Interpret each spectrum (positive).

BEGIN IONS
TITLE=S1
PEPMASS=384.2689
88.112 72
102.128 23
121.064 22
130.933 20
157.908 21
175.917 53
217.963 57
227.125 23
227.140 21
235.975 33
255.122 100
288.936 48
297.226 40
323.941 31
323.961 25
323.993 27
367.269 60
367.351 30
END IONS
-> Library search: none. Formula: undetermined. Low-mass fragments fit 102.128 C6H16N+, 88.112 C5H14N+. tR 7 s.

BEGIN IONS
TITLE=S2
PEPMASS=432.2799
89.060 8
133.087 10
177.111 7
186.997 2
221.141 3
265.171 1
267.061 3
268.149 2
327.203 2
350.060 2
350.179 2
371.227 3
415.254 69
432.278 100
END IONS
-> Likely Nonaethylene glycol, OCCOCCOCCOCCOCCOCCOCCOCCOCCO (C18H38O10, [M+NH4]+). Estimated probability 0.84. tR 21 s.
Annotated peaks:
89.060 C4H9O2+ (*CCOCCO)
133.087 C6H13O3+ (*CCOCCOCCO)
177.111 C8H17O4+ (*CCOCCOCCOCCO)
371.227 C16H35O9+ (*OCCOCCOCCOCCOCCOCCOCCOCCO)
415.254 C18H39O10+ (loss of NH3)
432.278 precursor
Chance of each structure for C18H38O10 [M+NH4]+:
Nonaethylene glycol, OCCOCCOCCOCCOCCOCCOCCOCCOCCO, p=84%
other, p=16%

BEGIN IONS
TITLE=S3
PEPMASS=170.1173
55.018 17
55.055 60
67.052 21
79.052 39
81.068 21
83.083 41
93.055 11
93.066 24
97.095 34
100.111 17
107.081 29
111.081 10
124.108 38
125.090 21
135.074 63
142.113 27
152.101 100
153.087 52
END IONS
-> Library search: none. Formula: undetermined. Low-mass fragments fit 111.081 C7H11O+, 55.055 C4H7+, 55.018 C3H3O+. tR 20 s.

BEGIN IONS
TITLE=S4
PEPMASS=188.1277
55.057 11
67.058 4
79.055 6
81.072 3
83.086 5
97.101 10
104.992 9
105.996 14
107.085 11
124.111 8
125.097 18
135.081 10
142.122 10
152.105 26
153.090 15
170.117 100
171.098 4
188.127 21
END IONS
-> [M+H]+ of C9H17NO3; best candidate, uncertain: 9-amino-9-oxononanoic acid, NC(=O)CCCCCCCC(=O)O. Estimated probability 0.51. tR 21 s.
Annotated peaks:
79.055 C6H7+
83.086 C6H11+
97.101 C7H13+ (loss of C2H5NO3)
107.085 C8H11+ (loss of CH7NO3)
124.111 C8H14N+ (loss of CH2O2 + H2O)
125.097 C8H13O+ (loss of CH5NO2)
135.081 C9H11O+ (loss of 2 H2O + NH3)
142.122 C8H16NO+ (loss of CH2O2)
153.090 C9H13O2+ (loss of H2O + NH3)
170.117 C9H16NO2+ (loss of H2O)
188.127 precursor
Chance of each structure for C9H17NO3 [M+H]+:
9-amino-9-oxononanoic acid, NC(=O)CCCCCCCC(=O)O, p=51%
8-amino-7-oxononanoic acid, CC(N)C(=O)CCCCCC(=O)O, p=7%
8-amino-2-methyl-8-oxooctanoic acid, CC(CCCCCC(N)=O)C(=O)O, p=5%
other, p=37%

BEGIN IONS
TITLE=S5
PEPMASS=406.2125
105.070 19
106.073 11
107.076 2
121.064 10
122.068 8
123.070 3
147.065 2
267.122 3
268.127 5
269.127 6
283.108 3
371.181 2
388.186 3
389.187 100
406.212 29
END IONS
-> Best ion formula, uncertain: C22H30NO6+. What was isolated is the M+2 isotope of that ion. tR 29 s.

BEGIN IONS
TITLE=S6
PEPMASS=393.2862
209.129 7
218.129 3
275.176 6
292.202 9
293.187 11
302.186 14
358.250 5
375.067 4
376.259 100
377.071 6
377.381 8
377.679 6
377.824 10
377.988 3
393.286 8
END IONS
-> C21H37N4O3+; most likely C21H33N3O3 as [M+NH4]+. No structure assigned. Estimated probability 0.86. tR 31 s.
Annotated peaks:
209.129 C11H17N2O2+
275.176 C16H23N2O2+
292.202 C16H26N3O2+
293.187 C16H25N2O3+
302.186 C19H26O3+•
358.250 C21H32N3O2+ (loss of H2O + NH3)
376.259 C21H34N3O3+ (loss of NH3)
393.286 precursor
Chance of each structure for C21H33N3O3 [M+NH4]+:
CC(C)(C)C(=O)Nc1cc(NC(=O)C(C)(C)C)cc(NC(=O)C(C)(C)C)c1, p=53%
N-[3,5-bis(2-methylbutanoylamino)phenyl]-2-methylbutanamide, CCC(C)C(=O)Nc1cc(NC(=O)C(C)CC)cc(NC(=O)C(C)CC)c1, p=5%
other, p=42%

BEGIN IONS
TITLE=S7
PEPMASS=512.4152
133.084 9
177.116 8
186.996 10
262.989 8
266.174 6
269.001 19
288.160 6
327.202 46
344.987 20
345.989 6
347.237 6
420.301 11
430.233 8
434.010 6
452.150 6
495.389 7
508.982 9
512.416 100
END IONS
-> [M+NH4]+ of C26H54O8; a weak lead is Dodecylheptaglycol, CCCCCCCCCCCCOCCOCCOCCOCCOCCOCCOCCO or something close to it. tR 22 s.

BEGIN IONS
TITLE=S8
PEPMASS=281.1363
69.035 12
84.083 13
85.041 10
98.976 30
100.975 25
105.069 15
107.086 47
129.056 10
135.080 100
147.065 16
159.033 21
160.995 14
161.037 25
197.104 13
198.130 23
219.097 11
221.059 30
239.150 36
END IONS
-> Best ion formula, uncertain: C15H21O5+. This scan alone may not settle the call. tR 41 s.

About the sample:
Run type: pooled QC
Data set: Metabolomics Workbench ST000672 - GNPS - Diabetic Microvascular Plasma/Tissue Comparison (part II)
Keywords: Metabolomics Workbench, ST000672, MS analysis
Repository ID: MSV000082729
